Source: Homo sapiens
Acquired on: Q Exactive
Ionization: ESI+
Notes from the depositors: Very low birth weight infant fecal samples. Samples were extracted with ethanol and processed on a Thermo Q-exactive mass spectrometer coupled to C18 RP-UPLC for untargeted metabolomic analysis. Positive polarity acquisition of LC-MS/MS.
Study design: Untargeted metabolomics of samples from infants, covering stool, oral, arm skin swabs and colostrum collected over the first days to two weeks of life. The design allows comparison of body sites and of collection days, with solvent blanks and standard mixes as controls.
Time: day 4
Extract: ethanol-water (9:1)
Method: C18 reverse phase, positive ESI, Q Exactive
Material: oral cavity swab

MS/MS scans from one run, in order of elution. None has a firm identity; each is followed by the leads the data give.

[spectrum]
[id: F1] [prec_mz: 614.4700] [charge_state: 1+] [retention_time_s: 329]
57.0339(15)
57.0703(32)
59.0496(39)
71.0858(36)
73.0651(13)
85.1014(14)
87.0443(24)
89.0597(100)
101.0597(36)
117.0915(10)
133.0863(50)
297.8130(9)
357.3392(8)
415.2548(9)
Low-mass fragments fit 133.0863 C6H13O3+, 117.0915 C6H13O2+, 89.0597 C4H9O2+, 87.0443 C4H7O2+, 85.1014 C6H13+, 73.0651 C4H9O+, 71.0858 C5H11+, 59.0496 C3H7O+, 57.0703 C4H9+, 57.0339 C3H5O+. Commonly read as 133.0863 (polyethylene glycol unit), 89.0597 (polyethylene glycol unit), though other structures fit.

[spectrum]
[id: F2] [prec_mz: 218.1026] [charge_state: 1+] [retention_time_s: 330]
73.0287(67) C3H5O2+ (loss of C6H11NO3)
80.9481(71)
82.9451(36)
86.0602(22) C4H8NO+ (loss of C5H8O4)
87.0442(77) C4H7O2+ (loss of C5H9NO3)
88.0476(3)
90.9767(32)
112.0758(4)
130.0864(3)
148.9821(5)
158.0814(100) C7H12NO3+ (loss of C2H4O2)
159.0852(8)
172.0970(18) C8H14NO3+ (loss of CH2O2)
C9H16NO5+; most likely C9H15NO5 as [M+H]+. No structure assigned.
Chance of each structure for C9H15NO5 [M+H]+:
- 2-[2-acetyloxyethyl(formyl)amino]ethyl acetate, CC(=O)OCCN(C=O)CCOC(C)=O (0.11)
- other (0.89)

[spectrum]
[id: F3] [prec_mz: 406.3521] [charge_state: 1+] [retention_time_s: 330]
57.0704(28) C4H9+
71.0858(29) C5H11+
73.0287(100) C3H5O2+
81.0701(13) C6H9+
85.1014(12) C6H13+
87.0441(14) C4H7O2+
89.0596(37)
95.0851(10) C7H11+
97.1013(8) C7H13+
109.1004(10) C8H13+
133.0859(10)
151.0970(31) C6H15O4+
184.8887(8)
389.3430(9)
C22H48NO5+; most likely C22H44O5 as [M+NH4]+. No structure assigned. A better scan would help confirm this.
Chance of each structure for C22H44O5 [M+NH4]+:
- CCCCCCCCCCCCCCCOCCOCCOCCOC=O (in silico) (0.13)
- other (0.87)

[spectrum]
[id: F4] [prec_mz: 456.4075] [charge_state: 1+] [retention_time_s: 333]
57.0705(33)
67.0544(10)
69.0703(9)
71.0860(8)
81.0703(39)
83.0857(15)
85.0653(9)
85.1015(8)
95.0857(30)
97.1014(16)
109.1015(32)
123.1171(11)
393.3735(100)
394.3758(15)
Low-mass fragments fit 123.1171 C9H15+, 109.1015 C8H13+, 97.1014 C7H13+, 95.0857 C7H11+, 85.1015 C6H13+, 85.0653 C5H9O+, 83.0857 C6H11+, 81.0703 C6H9+, 71.0860 C5H11+, 69.0703 C5H9+, 67.0544 C5H7+, 57.0705 C4H9+.

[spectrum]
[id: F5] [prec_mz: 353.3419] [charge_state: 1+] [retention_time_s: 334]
57.0703(23) C4H9+
67.0547(8) C5H7+
69.0704(26) C5H9+
80.9483(16)
81.0702(18) C6H9+
83.0857(18) C6H11+
90.9766(26)
95.0855(23) C7H11+
97.1013(9) C7H13+
109.1013(22) C8H13+
123.1166(10) C9H15+
148.9822(10)
184.8885(10)
353.3420(100) C23H45O2+ (precursor)
Best ion formula, uncertain: C23H45O2+.

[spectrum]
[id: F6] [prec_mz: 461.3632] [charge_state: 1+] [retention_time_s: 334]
81.0702(6) C6H9+
90.9769(10)
119.0857(32) C9H11+
135.0806(6) C9H11O+
137.1322(6) C10H17+
245.9604(7)
415.3592(10) C28H47O2+ (loss of CH2O2)
461.3631(100) C29H49O4+ (precursor)
Best ion formula, uncertain: C29H49O4+. A better scan would help confirm this.

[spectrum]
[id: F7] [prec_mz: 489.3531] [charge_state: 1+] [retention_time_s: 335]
73.0287(4) C3H5O2+
198.0597(3)
233.1150(100) C12H18NaO3+
234.1190(12)
305.1295(13)
361.1926(38)
417.2570(16)
473.3168(12)
489.3458(24)
C28H50NaO5+; most likely C28H50O5 as [M+Na]+. No structure assigned.

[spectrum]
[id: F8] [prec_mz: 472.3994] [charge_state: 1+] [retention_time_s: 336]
57.0704(6) C4H9+
83.0856(8) C6H11+
89.0598(5)
95.0493(100) C6H7O+
95.0856(17) C7H11+
109.1018(6) C8H13+
111.0806(56) C7H11O+
116.0528(10)
135.0804(10) C9H11O+
153.0913(61) C9H13O2+
249.0666(6)
305.1304(8)
361.1942(19)
417.2532(8)
C27H54NO5+; most likely C27H50O5 as [M+NH4]+. No structure assigned. A better scan would help confirm this.

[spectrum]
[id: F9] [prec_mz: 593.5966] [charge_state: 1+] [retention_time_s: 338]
309.3259(32) C20H41N2+
310.3092(100) C20H40NO+
311.3136(20)
327.3372(19) C20H43N2O+
328.3404(4)
Likely CCCCCCCCCCCCCCCCCC(=O)NCCNC(=O)CCCCCCCCCCCCCCCCC or a close isomer (C38H76N2O2, [M+H]+). Likely class: Fatty Acyls.
Chance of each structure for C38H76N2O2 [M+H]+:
- CCCCCCCCCCCCCCCCCC(=O)NCCNC(=O)CCCCCCCCCCCCCCCCC (0.75)
- other (0.25)

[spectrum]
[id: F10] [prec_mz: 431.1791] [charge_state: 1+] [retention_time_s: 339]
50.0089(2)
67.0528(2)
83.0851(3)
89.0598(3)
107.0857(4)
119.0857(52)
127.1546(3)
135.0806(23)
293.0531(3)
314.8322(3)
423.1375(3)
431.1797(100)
Low-mass fragments fit 135.0806 C9H11O+, 119.0857 C9H11+, 107.0857 C8H11+, 89.0598 C4H9O2+, 83.0851 C6H11+. Ranked ion formulas (unconfirmed): C26H27N2O2S+ (64% of fragment height).

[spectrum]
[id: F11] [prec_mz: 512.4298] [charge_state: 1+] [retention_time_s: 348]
55.0548(13) C4H7+
85.0649(28) C5H9O+
95.0855(13) C7H11+
99.0442(100) C5H7O2+
101.0598(40) C5H9O2+
105.0699(11) C8H9+
113.0599(32) C6H9O2+
129.0548(16) C6H9O3+
133.1014(49) C10H13+
147.1169(17) C11H15+
151.1119(13) C10H15O+
175.1119(56) C12H15O+
193.1226(79) C12H17O2+
211.1331(79) C12H19O3+
C30H58NO5+; most likely C30H54O5 as [M+NH4]+. No structure assigned.

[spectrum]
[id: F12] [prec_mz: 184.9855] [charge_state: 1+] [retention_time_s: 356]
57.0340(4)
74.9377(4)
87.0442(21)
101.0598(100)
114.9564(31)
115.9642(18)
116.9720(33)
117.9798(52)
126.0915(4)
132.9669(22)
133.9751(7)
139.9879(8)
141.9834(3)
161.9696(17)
Reads as inorganic or metal-containing ion.

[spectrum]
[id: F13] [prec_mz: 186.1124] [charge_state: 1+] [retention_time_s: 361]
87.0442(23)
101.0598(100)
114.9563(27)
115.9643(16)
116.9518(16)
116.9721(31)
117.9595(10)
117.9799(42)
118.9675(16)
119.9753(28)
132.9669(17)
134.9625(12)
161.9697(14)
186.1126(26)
Best ion formula, uncertain: C9H16NO3+. Some main peaks are unassigned, so the spectrum may be mixed.

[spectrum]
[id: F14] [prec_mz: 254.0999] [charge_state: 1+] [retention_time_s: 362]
87.0442(66) C4H7O2+ (loss of C6H10NNaO3)
172.0969(100) C8H14NO3+ (loss of C2H3NaO2)
173.1010(10)
186.1124(5) C9H16NO3+ (loss of CHNaO2)
194.0785(7) C8H13NNaO3+ (loss of C2H4O2)
254.0992(12) C10H17NNaO5+ (precursor)
[M+Na]+ of C10H17NO5; best candidate, uncertain: 2-[acetyl(2-acetyloxyethyl)amino]ethyl acetate, CC(=O)OCCN(CCOC(C)=O)C(C)=O. Likely class: Carboxylic acids and derivatives.
Chance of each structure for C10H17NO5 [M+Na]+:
- 2-[acetyl(2-acetyloxyethyl)amino]ethyl acetate, CC(=O)OCCN(CCOC(C)=O)C(C)=O (0.65)
- other (0.35)

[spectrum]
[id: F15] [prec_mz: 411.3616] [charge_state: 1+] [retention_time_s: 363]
57.0704(6) C4H9+
69.0704(6) C5H9+
71.0860(3) C5H11+
81.0700(28) C6H9+
95.0855(4) C7H11+
107.0491(4) C7H7O+
116.0529(6)
121.1009(5) C9H13+
172.1152(4)
275.1529(3)
275.1970(3)
298.0710(3)
346.9722(3)
411.3618(100) C29H47O+ (precursor)
Best ion formula, uncertain: C29H47O+.
Chance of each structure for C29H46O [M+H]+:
- C=C1C(=C)C2(C)C(CCC3C4CCC(C(C)CCCC(C)C)C4(C)CCC32)CC1=O (0.05)
- C=C1C(=O)CC2CCC3(C)C4CCC5(C)C(C(C)CCCC(C)C)CCC5C4CC123 (0.05)
- other (0.90)

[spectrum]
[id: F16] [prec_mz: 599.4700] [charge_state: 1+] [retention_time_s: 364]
81.0702(10) C6H9+
84.9335(6)
89.0594(7)
91.9295(8)
133.0870(6)
163.2134(7)
168.0675(7)
185.9047(7)
237.9788(8)
365.8797(8)
365.9299(8)
411.3622(100) C29H47O+ (loss of C9H16O4)
412.3647(12)
548.5863(8)
Best ion formula, uncertain: C38H63O5+. A better scan would help confirm this.
Chance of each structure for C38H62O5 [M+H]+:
- CCC(CCC(C)C1CCC2C3C(=O)C=C4CC(OC(=O)CCCCCCCC(=O)O)CCC4(C)C3CCC12C)C(C)C (in silico) (0.08)
- CCCCCCCCCCCCC=CC12C(=O)OC3(C)OC4(C)OC(=O)C(=CC1CCCCCCCCCCCC)C4C32 (0.04)
- other (0.88)

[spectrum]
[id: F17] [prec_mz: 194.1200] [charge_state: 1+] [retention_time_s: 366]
58.0655(15) C3H8N+ (loss of C8H8O2)
59.0496(3) C3H7O+ (loss of C8H9NO)
74.0651(2)
87.0443(2)
89.0598(41)
99.0553(4)
112.0505(2)
133.0860(9)
135.0442(54) C8H7O2+ (loss of C3H9N)
135.0925(2)
135.1169(4) C10H15+ (loss of CHNO2)
136.0484(6)
136.0869(7)
194.1175(100) C11H16NO2+ (precursor)
C11H16NO2+; most likely C11H15NO2 as [M+H]+. No structure assigned.
Chance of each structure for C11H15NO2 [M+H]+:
- Butyl 4-aminobenzoate, CCCCOC(=O)c1ccc(N)cc1 (0.20)
- pentyl pyridine-4-carboxylate, CCCCCOC(=O)c1ccncc1 (0.04)
- other (0.76)

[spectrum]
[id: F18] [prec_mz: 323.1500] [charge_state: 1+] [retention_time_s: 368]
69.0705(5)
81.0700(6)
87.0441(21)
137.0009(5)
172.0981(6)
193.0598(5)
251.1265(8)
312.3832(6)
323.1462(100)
Low-mass fragments fit 87.0441 C4H7O2+, 81.0700 C6H9+, 69.0705 C5H9+.

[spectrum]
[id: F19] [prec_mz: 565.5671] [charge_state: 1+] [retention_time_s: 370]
57.0340(5) C3H5O+
59.0497(20) C3H7O+
87.0439(4) C4H7O2+
117.0912(5) C6H13O2+
281.2949(31) C18H37N2+
282.2784(100) C18H36NO+
283.2820(18)
299.3056(25) C18H39N2O+
309.3260(31) C20H41N2+
310.3091(86) C20H40NO+
311.3134(20)
327.3373(22) C20H43N2O+
328.3399(4)
565.5659(7) C36H73N2O2+ (precursor)
Likely N-[2-(hexadecanoylamino)ethyl]octadecanamide, CCCCCCCCCCCCCCCCCC(=O)NCCNC(=O)CCCCCCCCCCCCCCC or a close isomer (C36H72N2O2, [M+H]+).
Chance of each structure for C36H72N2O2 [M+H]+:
- N-[2-(hexadecanoylamino)ethyl]octadecanamide, CCCCCCCCCCCCCCCCCC(=O)NCCNC(=O)CCCCCCCCCCCCCCC (0.73)
- other (0.27)

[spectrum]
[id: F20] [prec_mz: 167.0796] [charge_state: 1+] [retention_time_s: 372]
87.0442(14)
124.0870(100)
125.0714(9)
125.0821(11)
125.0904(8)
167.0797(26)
Low-mass fragments fit 125.0821 C5H9N4+, 125.0714 C6H9N2O+, 87.0442 C4H7O2+.

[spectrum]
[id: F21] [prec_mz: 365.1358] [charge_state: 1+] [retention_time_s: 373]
57.0704(3) C4H9+
73.0287(13) C3H5O2+
89.0596(3)
129.9877(3)
218.8272(2)
249.7377(2)
313.2978(2)
321.6947(2)
321.9019(2)
365.1360(100) C20H22NaO5+ (precursor)
Best ion formula, uncertain: C20H22NaO5+. A better scan would help confirm this.

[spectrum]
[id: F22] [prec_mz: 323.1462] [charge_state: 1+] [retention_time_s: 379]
59.0498(3) C3H7O+
69.0701(3) C5H9+
87.0441(12) C4H7O2+
89.0599(3) C4H9O2+
104.0978(3)
118.9500(3)
123.0257(3)
172.0968(5)
251.1257(6) C12H20NaO4+ (loss of C3H4O2)
254.1001(4)
260.1003(3)
287.2361(3)
323.1461(100) C15H24NaO6+ (precursor)
Best ion formula, uncertain: C15H24NaO6+. A better scan would help confirm this.

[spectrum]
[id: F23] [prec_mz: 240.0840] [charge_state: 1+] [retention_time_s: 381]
62.9824(6)
73.0287(3)
86.0602(3)
87.0442(70) C4H7O2+ (loss of C5H8NNaO3)
89.0600(15) C4H9O2+ (loss of C5H6NNaO3)
103.0758(3)
158.0816(21) C7H12NO3+ (loss of C2H3NaO2)
172.0970(100) C8H14NO3+ (loss of CHNaO2)
173.1006(11)
240.0850(9) C9H15NNaO5+ (precursor)
C9H15NNaO5+; most likely C9H15NO5 as [M+Na]+. No structure assigned. Another ion of the same compound would help confirm this.

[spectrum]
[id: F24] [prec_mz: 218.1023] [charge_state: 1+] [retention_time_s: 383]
73.0287(66) C3H5O2+ (loss of C6H11NO3)
80.9480(42)
82.9452(23)
86.0602(16) C4H8NO+ (loss of C5H8O4)
87.0442(66) C4H7O2+ (loss of C5H9NO3)
90.9768(23)
101.0597(8) C5H9O2+ (loss of C4H7NO3)
120.9874(11)
148.9821(22)
158.0814(100) C7H12NO3+ (loss of C2H4O2)
159.0844(7)
172.0972(14) C8H14NO3+ (loss of CH2O2)
C9H16NO5+; most likely C9H15NO5 as [M+H]+. No structure assigned.
Chance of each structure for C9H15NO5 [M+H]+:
- 2-[2-acetyloxyethyl(formyl)amino]ethyl acetate, CC(=O)OCCN(C=O)CCOC(C)=O (0.11)
- other (0.89)

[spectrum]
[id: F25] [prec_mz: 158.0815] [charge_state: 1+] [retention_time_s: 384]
57.0704(6) C4H9+ (loss of C3H3NO3)
73.0287(93) C3H5O2+ (loss of C4H7NO)
74.0319(3)
86.0602(28) C4H8NO+ (loss of C3H4O2)
87.0441(13) C4H7O2+ (loss of C3H5NO)
90.9767(100)
100.0758(5) C5H10NO+ (loss of C2H2O2)
102.0915(20) C5H12NO+ (loss of C2O2)
112.0754(5) C6H10NO+ (loss of CH2O2)
158.0814(65) C7H12NO3+ (precursor)
Best ion formula, uncertain: C7H12NO3+.

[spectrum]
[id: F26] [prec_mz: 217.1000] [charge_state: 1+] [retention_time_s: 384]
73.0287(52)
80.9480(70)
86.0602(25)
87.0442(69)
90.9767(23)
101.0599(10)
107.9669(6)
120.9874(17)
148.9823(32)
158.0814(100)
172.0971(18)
Low-mass fragments fit 101.0599 C5H9O2+, 87.0442 C4H7O2+, 86.0602 C4H8NO+, 73.0287 C3H5O2+.

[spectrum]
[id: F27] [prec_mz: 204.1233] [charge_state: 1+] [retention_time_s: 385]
73.0287(19) C3H5O2+ (loss of C6H13NO2)
86.0600(6) C4H8NO+ (loss of C5H10O3)
87.0442(100) C4H7O2+ (loss of C5H11NO2)
88.0476(4)
90.9764(7)
101.0598(4) C5H9O2+ (loss of C4H9NO2)
130.0864(9) C6H12NO2+ (loss of C3H6O2)
135.0028(7)
144.1023(23) C7H14NO2+ (loss of C2H4O2)
158.0811(12) C7H12NO3+ (loss of C2H6O)
162.9978(7)
204.1252(12) C9H18NO4+ (precursor)
Best ion formula, uncertain: C9H18NO4+.

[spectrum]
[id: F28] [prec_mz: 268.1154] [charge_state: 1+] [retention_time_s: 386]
73.0286(9) C3H5O2+ (loss of C8H14NNaO3)
87.0442(51) C4H7O2+ (loss of C7H12NNaO3)
90.9768(36)
98.9842(15)
101.0598(61) C5H9O2+ (loss of C6H10NNaO3)
132.9873(7)
158.9644(11)
172.0970(67) C8H14NO3+ (loss of C3H5NaO2)
173.1002(5)
186.1126(100) C9H16NO3+ (loss of C2H3NaO2)
187.1166(13)
194.0795(5) C8H13NNaO3+ (loss of C3H6O2)
208.0951(5) C9H15NNaO3+ (loss of C2H4O2)
268.1157(25) C11H19NNaO5+ (precursor)
C11H19NNaO5+; most likely C11H19NO5 as [M+Na]+. No structure assigned. Likely class: Carboxylic acids and derivatives. Another ion of the same compound would help confirm this.

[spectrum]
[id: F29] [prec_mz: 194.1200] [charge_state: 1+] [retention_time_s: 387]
58.0657(17) C3H8N+ (loss of C8H8O2)
87.0440(5) C4H7O2+ (loss of C7H9N)
89.0598(16)
135.0442(50) C8H7O2+ (loss of C3H9N)
135.1166(2)
136.0475(5)
136.0868(3)
194.1176(100) C11H16NO2+ (precursor)
C11H16NO2+; most likely C11H15NO2 as [M+H]+. No structure assigned.
Chance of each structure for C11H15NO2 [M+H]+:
- Butyl 4-aminobenzoate, CCCCOC(=O)c1ccc(N)cc1 (0.20)
- pentyl pyridine-4-carboxylate, CCCCCOC(=O)c1ccncc1 (0.04)
- other (0.76)
